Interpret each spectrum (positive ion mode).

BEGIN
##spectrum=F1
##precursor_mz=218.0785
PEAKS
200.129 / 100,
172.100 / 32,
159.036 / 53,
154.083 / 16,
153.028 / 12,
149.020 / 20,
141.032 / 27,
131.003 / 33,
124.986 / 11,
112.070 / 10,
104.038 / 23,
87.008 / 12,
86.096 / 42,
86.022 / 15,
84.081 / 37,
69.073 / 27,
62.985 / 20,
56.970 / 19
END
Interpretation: Low-mass fragments fit 87.008 C3H3O3+, 84.081 C5H10N+. It comes off at 387 s.

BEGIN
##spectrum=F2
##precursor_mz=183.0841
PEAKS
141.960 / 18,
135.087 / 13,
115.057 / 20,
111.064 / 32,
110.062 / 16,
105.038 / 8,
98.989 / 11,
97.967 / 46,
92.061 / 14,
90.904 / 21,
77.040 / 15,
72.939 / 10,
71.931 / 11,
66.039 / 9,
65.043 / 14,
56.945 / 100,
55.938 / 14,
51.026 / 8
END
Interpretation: Tentative composition C9H12NO3+. The selected precursor is its M+1 isotope peak. It comes off at 388 s.

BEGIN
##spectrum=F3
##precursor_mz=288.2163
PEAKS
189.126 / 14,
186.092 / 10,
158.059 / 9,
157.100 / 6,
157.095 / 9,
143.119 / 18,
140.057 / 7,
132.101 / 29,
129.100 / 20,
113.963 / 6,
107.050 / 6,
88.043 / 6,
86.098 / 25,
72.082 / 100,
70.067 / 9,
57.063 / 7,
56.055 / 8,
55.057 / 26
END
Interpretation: Tentative composition C15H30NO4+. (p = 0.74). It comes off at 388 s.
Peak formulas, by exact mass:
  m/z 72.082 C4H10N+
  m/z 86.098 C5H12N+
  m/z 107.050 C7H7O+
  m/z 132.101 C6H14NO2+

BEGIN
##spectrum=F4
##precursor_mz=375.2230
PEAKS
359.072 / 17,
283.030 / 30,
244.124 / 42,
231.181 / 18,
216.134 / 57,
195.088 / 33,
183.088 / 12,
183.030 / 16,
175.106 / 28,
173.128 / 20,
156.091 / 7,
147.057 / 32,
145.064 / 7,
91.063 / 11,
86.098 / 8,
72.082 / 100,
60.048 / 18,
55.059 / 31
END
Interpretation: Tentative composition C16H31N4O6+. This spectrum alone may not be enough to confirm it. It comes off at 388 s.

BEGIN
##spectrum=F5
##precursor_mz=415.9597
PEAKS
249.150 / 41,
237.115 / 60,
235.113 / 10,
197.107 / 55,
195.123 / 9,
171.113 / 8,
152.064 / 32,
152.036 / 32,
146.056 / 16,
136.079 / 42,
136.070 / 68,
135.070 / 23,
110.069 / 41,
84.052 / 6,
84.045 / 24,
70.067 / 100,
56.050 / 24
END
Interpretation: Low-mass fragments fit 84.045 C4H6NO+, 56.050 C3H6N+. It comes off at 388 s.

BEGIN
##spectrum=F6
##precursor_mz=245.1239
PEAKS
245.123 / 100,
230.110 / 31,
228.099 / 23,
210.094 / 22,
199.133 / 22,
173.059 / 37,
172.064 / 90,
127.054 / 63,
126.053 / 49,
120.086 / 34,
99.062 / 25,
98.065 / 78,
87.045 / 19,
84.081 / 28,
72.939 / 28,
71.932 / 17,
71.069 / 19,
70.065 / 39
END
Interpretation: Losses from the precursor: NH3 to 228.099. Low-mass fragments fit 84.081 C5H10N+, 70.065 C4H8N+. It comes off at 390 s.

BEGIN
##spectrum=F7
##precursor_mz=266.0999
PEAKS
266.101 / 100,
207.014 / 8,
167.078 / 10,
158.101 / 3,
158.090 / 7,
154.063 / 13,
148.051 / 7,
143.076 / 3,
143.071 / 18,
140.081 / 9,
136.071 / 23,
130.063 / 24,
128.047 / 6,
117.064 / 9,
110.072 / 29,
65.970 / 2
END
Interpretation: Tentative composition C11H17NNaO5+. This ion alone may not settle the call. (p = 0.84). It comes off at 390 s.
Peak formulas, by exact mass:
  m/z 128.047 C7H7NNa+
  m/z 130.063 C7H9NNa+
  m/z 143.071 C7H11O3+
  m/z 148.051 C9H8O2+•
  m/z 266.101 C11H17NNaO5+ precursor

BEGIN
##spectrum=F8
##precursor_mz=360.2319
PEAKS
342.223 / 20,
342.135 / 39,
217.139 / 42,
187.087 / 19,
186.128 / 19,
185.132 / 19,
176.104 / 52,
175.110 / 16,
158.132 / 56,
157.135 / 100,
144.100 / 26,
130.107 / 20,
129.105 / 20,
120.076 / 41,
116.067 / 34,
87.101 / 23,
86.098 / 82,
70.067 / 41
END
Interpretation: Losses from the precursor: H2O to 342.223. Low-mass fragments fit 157.135 C8H17N2O+. It comes off at 393 s.

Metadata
Source given for the study: vinegar
Mass spectrometer: Agilent 5977B,  TripleTOF5600
Material: commercial vinegar
Title: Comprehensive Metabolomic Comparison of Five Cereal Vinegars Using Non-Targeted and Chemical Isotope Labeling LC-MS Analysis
Keywords: GC-MS, LC-MS
MassIVE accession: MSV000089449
